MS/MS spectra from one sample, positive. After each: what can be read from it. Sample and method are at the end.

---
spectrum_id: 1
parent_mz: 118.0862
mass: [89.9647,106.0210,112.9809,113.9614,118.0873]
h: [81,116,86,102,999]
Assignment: Ion formula probably C5H12NO2+. Elutes at 288 s.

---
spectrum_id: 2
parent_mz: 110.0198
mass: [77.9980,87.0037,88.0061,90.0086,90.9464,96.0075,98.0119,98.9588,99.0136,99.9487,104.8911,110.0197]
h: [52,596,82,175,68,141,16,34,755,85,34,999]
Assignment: Likely magnesium adduct ion: MgC2H7O2Na+. A better scan would help confirm this. Estimated probability 0.77. Elutes at 289 s.

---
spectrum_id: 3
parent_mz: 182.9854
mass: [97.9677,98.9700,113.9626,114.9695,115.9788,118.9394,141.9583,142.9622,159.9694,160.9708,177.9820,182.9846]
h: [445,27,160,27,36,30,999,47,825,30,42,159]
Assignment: Likely inorganic or metal-containing ion. Estimated probability 0.80. Elutes at 289 s.

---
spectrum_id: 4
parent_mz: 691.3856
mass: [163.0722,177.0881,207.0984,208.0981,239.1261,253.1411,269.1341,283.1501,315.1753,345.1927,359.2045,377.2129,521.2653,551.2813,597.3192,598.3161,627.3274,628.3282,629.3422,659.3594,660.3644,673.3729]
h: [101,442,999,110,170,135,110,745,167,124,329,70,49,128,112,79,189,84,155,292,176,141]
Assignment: Ion C42H51N4O5+, likely [M+H]+ of C42H50N4O5; structure open. A better scan would help confirm this. Estimated probability 0.75. Elutes at 289 s.
Peak assignments: 163.0722: C5H11N2O4+; 207.0984: C7H15N2O5+; 208.0981: C11H14NO3+; 253.1411: C12H19N3O3+•; 269.1341: C21H17+; 315.1753: C23H23O+; 345.1927: C18H25N4O3+; 521.2653: C35H37O4+; 659.3594: C41H47N4O4+ (CH4O lost); 660.3644: C41H48N4O4+•; 673.3729: C42H49N4O4+ (H2O lost)
Ranked candidates for C42H50N4O5 [M+H]+: CCC12CC3CC4(CN5CCC67C(=C(C(=O)OC)CC8(CCOC48)C56)Nc4ccccc47)CN4c5ccccc5C5(CCN(CC(O)C1O)C25)C34: 21%; none of these: 79%

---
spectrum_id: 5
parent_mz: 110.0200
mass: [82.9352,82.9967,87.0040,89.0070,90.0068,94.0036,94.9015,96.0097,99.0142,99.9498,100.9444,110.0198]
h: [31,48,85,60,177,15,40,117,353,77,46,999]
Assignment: Likely magnesium adduct ion: MgC2H7O2Na+. A better scan would help confirm this. Estimated probability 0.80. Elutes at 291 s.

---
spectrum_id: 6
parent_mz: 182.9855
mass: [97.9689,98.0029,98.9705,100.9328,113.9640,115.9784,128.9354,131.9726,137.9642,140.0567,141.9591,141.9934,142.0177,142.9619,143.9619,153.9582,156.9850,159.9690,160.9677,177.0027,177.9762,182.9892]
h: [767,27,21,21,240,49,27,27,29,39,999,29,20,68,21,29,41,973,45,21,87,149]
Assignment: Likely inorganic or metal-containing ion. Estimated probability 0.80. Elutes at 291 s.

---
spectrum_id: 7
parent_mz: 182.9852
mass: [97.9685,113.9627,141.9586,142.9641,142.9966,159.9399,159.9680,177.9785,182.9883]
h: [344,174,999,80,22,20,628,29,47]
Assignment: Likely inorganic or metal-containing ion. Estimated probability 0.80. Elutes at 293 s.

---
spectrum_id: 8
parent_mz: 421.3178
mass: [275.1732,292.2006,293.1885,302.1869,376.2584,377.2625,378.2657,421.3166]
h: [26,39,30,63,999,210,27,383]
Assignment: Mass differences fit C2H7N to 376.2584. Candidate ion formulas, none certain: C23H41N4O3+ (53% of fragment height). Elutes at 294 s.

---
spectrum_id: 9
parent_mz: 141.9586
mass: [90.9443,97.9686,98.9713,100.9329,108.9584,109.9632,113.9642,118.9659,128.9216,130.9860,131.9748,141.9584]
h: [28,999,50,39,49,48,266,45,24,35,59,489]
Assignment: Likely inorganic or metal-containing ion. Estimated probability 0.80. Elutes at 296 s.

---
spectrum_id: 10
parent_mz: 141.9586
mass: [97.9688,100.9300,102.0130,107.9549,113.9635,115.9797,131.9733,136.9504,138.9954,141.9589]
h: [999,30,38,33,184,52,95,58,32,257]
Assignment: Likely inorganic or metal-containing ion. Estimated probability 0.80. Elutes at 297 s.

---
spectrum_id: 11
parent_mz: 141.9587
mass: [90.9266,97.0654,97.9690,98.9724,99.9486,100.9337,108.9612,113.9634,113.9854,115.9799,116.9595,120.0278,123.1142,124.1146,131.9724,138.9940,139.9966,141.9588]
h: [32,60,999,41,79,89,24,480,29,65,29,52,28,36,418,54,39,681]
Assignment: Likely inorganic or metal-containing ion. Estimated probability 0.80. Elutes at 298 s.

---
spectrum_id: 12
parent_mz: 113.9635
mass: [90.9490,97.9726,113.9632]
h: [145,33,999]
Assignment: Likely inorganic or metal-containing ion. A better scan would help confirm this. Estimated probability 0.77. Elutes at 302 s.

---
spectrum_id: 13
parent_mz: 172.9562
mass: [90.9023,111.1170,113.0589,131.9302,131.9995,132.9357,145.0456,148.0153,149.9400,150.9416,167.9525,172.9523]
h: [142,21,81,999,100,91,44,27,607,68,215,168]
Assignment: Likely inorganic or metal-containing ion. Estimated probability 0.80. Elutes at 305 s.

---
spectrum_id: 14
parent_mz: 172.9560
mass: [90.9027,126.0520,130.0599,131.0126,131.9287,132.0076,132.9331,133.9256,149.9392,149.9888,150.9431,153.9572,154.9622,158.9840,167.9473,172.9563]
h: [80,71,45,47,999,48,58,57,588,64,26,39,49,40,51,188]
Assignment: Likely inorganic or metal-containing ion. Estimated probability 0.80. Elutes at 306 s.

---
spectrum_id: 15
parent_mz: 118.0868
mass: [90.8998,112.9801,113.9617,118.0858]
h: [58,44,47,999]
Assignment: Ion formula C5H12NO2+; adduct and structure open. Elutes at 307 s.

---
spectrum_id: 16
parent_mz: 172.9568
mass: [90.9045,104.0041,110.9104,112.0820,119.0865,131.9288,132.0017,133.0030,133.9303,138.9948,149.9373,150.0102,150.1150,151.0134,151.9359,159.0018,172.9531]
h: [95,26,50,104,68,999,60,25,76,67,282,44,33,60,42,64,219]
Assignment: Likely inorganic or metal-containing ion. Estimated probability 0.80. Elutes at 308 s.

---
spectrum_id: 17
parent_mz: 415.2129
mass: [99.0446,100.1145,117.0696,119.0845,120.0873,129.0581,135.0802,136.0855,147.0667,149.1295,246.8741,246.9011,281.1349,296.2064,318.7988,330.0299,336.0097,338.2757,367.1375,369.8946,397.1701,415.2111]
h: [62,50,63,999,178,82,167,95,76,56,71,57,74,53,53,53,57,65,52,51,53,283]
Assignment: Ion C24H31O6+, likely [M+H]+ of C24H30O6; structure open. Estimated probability 0.77. Elutes at 309 s.
Peak assignments: 99.0446: C5H7O2+; 117.0696: C9H9+; 119.0845: C9H11+; 135.0802: C9H11O+; 415.2111: C24H31O6+ precursor

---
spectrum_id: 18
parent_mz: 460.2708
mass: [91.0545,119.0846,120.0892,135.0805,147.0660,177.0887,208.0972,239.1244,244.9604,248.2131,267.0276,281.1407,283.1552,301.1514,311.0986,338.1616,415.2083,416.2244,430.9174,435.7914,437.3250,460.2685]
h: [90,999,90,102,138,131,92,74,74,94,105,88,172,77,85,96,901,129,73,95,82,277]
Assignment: Ion formula probably C27H34N5O2+. A better scan would help confirm this. Estimated probability 0.75. Elutes at 309 s.
Peak assignments: 91.0545: C7H7+; 119.0846: C9H11+; 135.0805: C9H11O+; 147.0660: C7H7N4+; 177.0887: C9H11N3O+•; 283.1552: C16H19N4O+; 338.1616: C18H20N5O2+; 460.2685: C27H34N5O2+ precursor

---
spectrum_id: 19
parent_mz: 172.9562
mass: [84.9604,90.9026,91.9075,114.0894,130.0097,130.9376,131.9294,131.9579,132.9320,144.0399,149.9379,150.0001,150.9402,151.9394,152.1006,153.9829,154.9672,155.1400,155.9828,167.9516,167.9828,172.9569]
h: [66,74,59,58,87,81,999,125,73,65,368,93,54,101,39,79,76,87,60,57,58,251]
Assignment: Likely inorganic or metal-containing ion. Estimated probability 0.80. Elutes at 309 s.

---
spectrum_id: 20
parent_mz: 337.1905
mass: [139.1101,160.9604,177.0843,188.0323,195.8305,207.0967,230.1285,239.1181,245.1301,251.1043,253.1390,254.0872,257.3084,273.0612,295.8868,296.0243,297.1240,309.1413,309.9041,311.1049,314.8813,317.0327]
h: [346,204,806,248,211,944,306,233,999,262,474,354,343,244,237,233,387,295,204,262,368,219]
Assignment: Ion formula probably C21H25N2O2+. A better scan would help confirm this. Much of the strong signal is not assigned to this ion. Elutes at 312 s.

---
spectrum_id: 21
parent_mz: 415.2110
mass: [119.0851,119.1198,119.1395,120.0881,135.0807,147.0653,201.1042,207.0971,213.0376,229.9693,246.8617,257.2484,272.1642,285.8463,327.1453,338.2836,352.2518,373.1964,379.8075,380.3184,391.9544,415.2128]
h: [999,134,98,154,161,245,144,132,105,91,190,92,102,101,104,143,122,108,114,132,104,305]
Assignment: Ion formula probably C24H31O6+. Elutes at 312 s.

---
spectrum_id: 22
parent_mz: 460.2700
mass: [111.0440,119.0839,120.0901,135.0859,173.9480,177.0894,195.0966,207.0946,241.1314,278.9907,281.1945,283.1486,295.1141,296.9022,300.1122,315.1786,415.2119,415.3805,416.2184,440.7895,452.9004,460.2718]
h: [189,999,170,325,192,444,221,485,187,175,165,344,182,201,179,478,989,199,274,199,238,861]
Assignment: Ion formula probably C27H34N5O2+. A better scan would help confirm this. Elutes at 312 s.

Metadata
Sample origin: Homo sapiens
Mass spectrometer: maXis
Clinical group: severe dental caries
Dentition stage: Mixed
Extract: methanol-water (4:1)
Material: saliva
Method: C18 reverse phase, ESI positive, maXis
Study: Children Saliva
Keywords: Saliva Childhood Caries Health
Accession: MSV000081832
